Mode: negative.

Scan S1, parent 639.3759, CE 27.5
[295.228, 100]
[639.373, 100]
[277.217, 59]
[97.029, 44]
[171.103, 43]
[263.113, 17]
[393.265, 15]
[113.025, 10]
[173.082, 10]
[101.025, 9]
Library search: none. Formula candidates: C35H51N4O7-, score 0.26. Small ions: 171.103 C9H15O3-, 113.025 C5H5O3-, 101.025 C4H5O3-, 97.029 C5H5O2-.

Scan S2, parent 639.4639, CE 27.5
[595.474, 100] (C39H63O4-)
[639.464, 81] (precursor)
[285.186, 63] (C19H25O2-)
[167.108, 58] (C10H15O2-)
[270.163, 53] (C18H22O2-•)
[243.139, 33] (C16H19O2-)
[551.485, 28] (C38H63O2-)
[139.113, 25] (C9H15O-)
[256.147, 15] (C17H20O2-•)
[215.108, 10] (C14H15O2-)
Tentative composition C40H63O6-.

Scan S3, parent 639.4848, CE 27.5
[269.212, 100] (C16H29O3-)
[251.202, 6] (C16H27O2-)
[183.139, 4] (C11H19O2-)
Tentative composition C37H67O8-.

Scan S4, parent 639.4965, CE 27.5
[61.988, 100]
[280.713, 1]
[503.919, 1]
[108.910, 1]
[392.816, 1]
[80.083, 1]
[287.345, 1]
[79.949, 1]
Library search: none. Formula candidates: C36H67N2O7-, score 0.23.

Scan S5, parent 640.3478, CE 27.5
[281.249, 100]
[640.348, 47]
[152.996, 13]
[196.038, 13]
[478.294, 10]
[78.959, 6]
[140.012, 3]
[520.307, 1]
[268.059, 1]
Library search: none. Formula candidates: C29H55NO12P-, score 0.63. Assuming C29H55NO12P-: fragment formulas: 478.294 C23H45NO7P-, 281.249 C18H33O2-, 196.038 C5H11NO5P-, 152.996 C3H6O5P-, 78.959 O3P-.

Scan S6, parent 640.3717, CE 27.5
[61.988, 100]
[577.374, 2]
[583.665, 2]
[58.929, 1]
Tentative composition C34H50N5O7-.

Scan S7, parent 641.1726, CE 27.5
[153.019, 100] (C7H5O4-)
[109.029, 53] (C6H5O2-)
[315.072, 41] (C13H15O9-)
[152.012, 21] (C7H4O4-•)
[108.022, 11] (C6H4O2-•)
[150.042, 3]
[78.959, 3]
[163.039, 3]
[325.095, 3]
[191.056, 2]
Ion C28H33O17-, likely [M-H]- of C28H34O17; structure open.

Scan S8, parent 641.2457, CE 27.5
[164.048, 100] (C9H8O3-•)
[223.061, 92] (C11H11O5-)
[641.247, 41] (precursor)
[149.024, 31] (C8H5O3-)
[205.051, 15] (C11H9O4-)
[179.071, 8] (C10H11O3-)
[190.027, 8]
[99.009, 8] (C4H3O3-)
[147.045, 6] (C9H7O2-)
[208.038, 5]
Ion C30H41O15-, likely [M-H]- of C30H42O15; structure open.

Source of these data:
Study organism: Coptis chinensis
Instrument: Q Exactive
Data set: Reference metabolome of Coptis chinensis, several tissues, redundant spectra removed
